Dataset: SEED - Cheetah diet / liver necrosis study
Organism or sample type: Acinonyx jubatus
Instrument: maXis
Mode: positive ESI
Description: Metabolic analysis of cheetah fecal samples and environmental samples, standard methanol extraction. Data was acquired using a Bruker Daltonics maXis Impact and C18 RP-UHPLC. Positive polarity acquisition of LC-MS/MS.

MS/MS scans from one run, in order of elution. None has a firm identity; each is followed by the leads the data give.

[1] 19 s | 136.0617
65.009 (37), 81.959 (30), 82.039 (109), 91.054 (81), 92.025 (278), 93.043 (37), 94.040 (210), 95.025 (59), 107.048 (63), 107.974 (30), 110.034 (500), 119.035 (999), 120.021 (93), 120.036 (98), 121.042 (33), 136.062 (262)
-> Composition C5H6N5+; not identified further. This scan alone may not settle the call. Estimated probability 0.90.
Assigned peaks: m/z 92.025 C4H2N3+ loss of CH4N2 | m/z 94.040 C4H4N3+ loss of CH2N2 | m/z 119.035 C5H3N4+ loss of NH3 | m/z 136.062 C5H6N5+ precursor

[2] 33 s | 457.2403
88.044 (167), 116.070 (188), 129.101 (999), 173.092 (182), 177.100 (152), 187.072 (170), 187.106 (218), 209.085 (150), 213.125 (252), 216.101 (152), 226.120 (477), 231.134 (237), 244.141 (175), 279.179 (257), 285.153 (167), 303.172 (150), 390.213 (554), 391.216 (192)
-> Low-mass fragments fit 173.092 C7H13N2O3+, 116.070 C5H10NO2+.

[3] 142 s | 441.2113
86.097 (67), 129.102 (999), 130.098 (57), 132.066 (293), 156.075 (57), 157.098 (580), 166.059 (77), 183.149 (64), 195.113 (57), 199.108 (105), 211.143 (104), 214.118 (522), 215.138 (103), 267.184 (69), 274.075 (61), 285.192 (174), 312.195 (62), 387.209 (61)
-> Low-mass fragments fit 129.102 C6H13N2O+, 86.097 C5H12N+.

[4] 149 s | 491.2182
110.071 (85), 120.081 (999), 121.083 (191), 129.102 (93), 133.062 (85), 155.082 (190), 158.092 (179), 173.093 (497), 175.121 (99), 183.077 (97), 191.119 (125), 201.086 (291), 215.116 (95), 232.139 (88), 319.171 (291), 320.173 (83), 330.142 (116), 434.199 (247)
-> Low-mass fragments fit 158.092 C6H12N3O2+, 155.082 C7H11N2O2+, 129.102 C6H13N2O+, 120.081 C8H10N+, 110.071 C5H8N3+. Commonly read as 120.081 (phenylalanine immonium), though other structures fit.

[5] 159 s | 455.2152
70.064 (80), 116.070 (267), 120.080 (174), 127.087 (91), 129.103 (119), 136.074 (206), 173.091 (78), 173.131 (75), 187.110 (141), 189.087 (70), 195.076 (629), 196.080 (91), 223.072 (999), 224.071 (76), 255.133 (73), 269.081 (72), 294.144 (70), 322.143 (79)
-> Low-mass fragments fit 116.070 C5H10NO2+, 70.064 C4H8N+.

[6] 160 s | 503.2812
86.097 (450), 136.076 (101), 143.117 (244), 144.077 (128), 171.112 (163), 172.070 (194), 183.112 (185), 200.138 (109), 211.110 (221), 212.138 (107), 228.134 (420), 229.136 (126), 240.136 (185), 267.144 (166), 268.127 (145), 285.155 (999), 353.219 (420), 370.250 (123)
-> Low-mass fragments fit 144.077 C5H10N3O2+, 136.076 C8H10NO+.

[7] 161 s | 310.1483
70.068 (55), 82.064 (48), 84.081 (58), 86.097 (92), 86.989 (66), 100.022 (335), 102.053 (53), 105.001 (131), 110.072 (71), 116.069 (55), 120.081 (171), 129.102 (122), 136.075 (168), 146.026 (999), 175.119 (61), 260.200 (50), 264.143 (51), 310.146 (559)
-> Tentative formulas, best first: C16H24NO3S+, score 0.22. Low-mass fragments fit 136.075 C8H10NO+, 129.102 C6H13N2O+, 120.081 C8H10N+, 84.081 C5H10N+. Commonly read as 136.075 (tyrosine immonium), 120.081 (phenylalanine immonium), though other structures fit.

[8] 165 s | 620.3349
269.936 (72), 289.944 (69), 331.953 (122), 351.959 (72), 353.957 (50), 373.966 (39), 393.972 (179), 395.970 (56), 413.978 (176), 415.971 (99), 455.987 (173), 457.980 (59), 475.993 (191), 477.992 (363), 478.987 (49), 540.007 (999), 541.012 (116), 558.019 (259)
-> Ion formula probably C27H47N7NaO8+. This ion alone may not settle the call. Much of the strong signal is not assigned to this ion.

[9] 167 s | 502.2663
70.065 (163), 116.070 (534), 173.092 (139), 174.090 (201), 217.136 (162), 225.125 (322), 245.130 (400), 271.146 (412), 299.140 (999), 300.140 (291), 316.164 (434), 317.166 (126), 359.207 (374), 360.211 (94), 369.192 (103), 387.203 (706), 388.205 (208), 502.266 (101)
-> Ion formula probably C25H36N5O6+. Estimated probability 0.65.
Assigned peaks: m/z 70.065 C4H8N+ | m/z 116.070 C5H10NO2+ | m/z 173.092 C7H13N2O3+ | m/z 174.090 C9H10N4+• | m/z 225.125 C14H15N3+• | m/z 299.140 C17H19N2O3+ | m/z 316.164 C14H24N2O6+• | m/z 359.207 C19H27N4O3+ | m/z 369.192 C20H25N4O3+ | m/z 387.203 C20H27N4O4+ | m/z 502.266 C25H36N5O6+ precursor

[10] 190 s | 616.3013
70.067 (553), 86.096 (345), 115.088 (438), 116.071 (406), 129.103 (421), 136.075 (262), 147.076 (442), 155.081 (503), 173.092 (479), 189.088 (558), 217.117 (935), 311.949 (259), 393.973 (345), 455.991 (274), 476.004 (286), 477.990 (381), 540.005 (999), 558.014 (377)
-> Low-mass fragments fit 173.092 C7H13N2O3+, 155.081 C7H11N2O2+, 129.103 C6H13N2O+, 116.071 C5H10NO2+, 86.096 C5H12N+. Commonly read as 86.096 (leucine or isoleucine immonium), though other structures fit.

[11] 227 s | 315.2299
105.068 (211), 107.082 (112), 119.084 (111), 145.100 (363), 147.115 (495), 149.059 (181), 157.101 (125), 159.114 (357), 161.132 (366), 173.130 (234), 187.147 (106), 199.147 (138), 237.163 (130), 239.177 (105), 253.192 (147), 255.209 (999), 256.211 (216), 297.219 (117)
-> Losses from the precursor: H2O to 297.219, C2H4O2 to 255.209. Low-mass fragments fit 161.132 C12H17+, 157.101 C12H13+.

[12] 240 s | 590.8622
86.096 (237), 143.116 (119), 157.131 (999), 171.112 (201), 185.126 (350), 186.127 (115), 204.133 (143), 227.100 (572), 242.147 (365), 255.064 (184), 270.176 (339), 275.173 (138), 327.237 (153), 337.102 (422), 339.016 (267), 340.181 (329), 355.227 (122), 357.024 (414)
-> Low-mass fragments fit 86.096 C5H12N+. Commonly read as 86.096 (leucine or isoleucine immonium), though other structures fit.

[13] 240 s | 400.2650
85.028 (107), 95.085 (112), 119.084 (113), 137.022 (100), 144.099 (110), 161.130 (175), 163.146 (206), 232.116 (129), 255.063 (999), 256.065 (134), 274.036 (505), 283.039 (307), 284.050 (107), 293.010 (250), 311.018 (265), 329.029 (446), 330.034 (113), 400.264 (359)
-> Low-mass fragments fit 95.085 C7H11+.

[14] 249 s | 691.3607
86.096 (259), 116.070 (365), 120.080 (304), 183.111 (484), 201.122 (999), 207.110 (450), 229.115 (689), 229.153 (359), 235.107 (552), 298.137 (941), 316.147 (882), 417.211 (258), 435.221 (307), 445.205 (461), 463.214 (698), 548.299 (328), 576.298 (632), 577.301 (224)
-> Low-mass fragments fit 120.080 C8H10N+, 86.096 C5H12N+. Commonly read as 120.080 (phenylalanine immonium), 86.096 (leucine or isoleucine immonium), though other structures fit.

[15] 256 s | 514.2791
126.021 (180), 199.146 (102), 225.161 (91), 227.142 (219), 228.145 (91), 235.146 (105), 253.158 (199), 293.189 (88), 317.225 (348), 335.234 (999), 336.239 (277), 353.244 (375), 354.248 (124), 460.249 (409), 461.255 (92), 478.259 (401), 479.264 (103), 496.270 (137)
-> Losses from the precursor: H2O to 496.270, 2 H2O to 478.259, 3 H2O to 460.249.

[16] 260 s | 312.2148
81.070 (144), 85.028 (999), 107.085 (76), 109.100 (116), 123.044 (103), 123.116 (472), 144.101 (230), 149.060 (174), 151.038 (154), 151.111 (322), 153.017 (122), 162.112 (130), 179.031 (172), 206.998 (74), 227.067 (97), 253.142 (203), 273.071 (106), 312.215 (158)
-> Losses from the precursor: C3H9N to 253.142. Low-mass fragments fit 123.116 C9H15+, 85.028 C4H5O2+, 81.070 C6H9+.

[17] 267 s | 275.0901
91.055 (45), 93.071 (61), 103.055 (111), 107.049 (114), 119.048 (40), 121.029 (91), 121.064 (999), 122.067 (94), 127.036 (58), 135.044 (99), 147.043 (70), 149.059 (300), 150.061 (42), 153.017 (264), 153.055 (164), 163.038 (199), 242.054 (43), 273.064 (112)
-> [M+H]+ of C15H14O5; best candidate, uncertain: 6'-Hydroxy-O-desmethylangolensin, CC(C(=O)c1c(O)cc(O)cc1O)c1ccc(O)cc1. Likely class: Stilbenes. Estimated probability 0.65.
Structure candidates for C15H14O5 [M+H]+, most likely first: 6'-Hydroxy-O-desmethylangolensin, CC(C(=O)c1c(O)cc(O)cc1O)c1ccc(O)cc1, p=65% | 5'-Hydroxy-O-desmethylangolensin, CC(C(=O)c1cc(O)c(O)cc1O)c1ccc(O)cc1, p=6% | not listed, p=29%
Assigned peaks: m/z 91.055 C7H7+ | m/z 103.055 C8H7+ | m/z 107.049 C7H7O+ | m/z 121.029 C7H5O2+ | m/z 121.064 C8H9O+ | m/z 135.044 C8H7O2+ | m/z 149.059 C9H9O2+ | m/z 153.017 C7H5O4+ | m/z 153.055 C8H9O3+ | m/z 163.038 C9H7O3+

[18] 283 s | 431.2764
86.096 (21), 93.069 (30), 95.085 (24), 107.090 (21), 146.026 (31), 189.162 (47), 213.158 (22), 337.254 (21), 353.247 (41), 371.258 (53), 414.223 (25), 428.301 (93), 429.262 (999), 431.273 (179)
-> Composition C24H40NaO5+; not identified further. This scan alone may not settle the call.

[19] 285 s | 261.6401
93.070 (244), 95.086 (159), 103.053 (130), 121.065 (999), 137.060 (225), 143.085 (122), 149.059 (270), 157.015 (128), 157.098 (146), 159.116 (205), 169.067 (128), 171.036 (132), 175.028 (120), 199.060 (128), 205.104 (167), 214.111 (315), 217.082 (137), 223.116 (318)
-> Unknown.

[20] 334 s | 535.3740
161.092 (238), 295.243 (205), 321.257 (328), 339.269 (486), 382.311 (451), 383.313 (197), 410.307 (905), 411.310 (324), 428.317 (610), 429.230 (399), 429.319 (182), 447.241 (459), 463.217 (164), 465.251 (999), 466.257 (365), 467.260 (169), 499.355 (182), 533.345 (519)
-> C30H51N2O6+; most likely C30H50N2O6 as [M+H]+. No structure assigned.

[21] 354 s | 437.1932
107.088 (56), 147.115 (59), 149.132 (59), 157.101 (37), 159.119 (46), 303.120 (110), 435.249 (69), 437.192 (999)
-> Ion formula probably C24H30NaO6+. Estimated probability 0.84.
Structure candidates for C24H30O6 [M+Na]+, most likely first: Dimethyldibenzylidene sorbitol, Cc1ccc(C2OC3COC(c4ccc(C)c(C)c4)OC3C(C(O)CO)O2)cc1C, p=16% | not listed, p=84%
Assigned peaks: m/z 149.132 C11H17+ | m/z 157.101 C12H13+ | m/z 303.120 C15H20NaO5+ | m/z 437.192 C24H30NaO6+ precursor

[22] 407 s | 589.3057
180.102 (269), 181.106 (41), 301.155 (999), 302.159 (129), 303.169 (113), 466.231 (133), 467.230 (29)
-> C33H41N4O6+; most likely C33H40N4O6 as [M+H]+. No structure assigned. Likely class: Tetrapyrroles and derivatives. Estimated probability 0.96.
Structure candidates for C33H40N4O6 [M+H]+, most likely first: C=CC1=C(C)C(Cc2[nH]c(Cc3[nH]c(CC4NC(=O)C(C)=C4C=C)c(C)c3CCC(=O)O)c(CCC(=O)O)c2C)NC1=O, p=30% | C=CC1=C(C)C(Cc2[nH]c(Cc3[nH]c(CC4NC(=O)C(C=C)=C4C)c(C)c3CCC(=O)O)c(CCC(=O)O)c2C)NC1=O (in silico), p=3% | not listed, p=67%
Assigned peaks: m/z 180.102 C10H14NO2+ | m/z 301.155 C17H21N2O3+
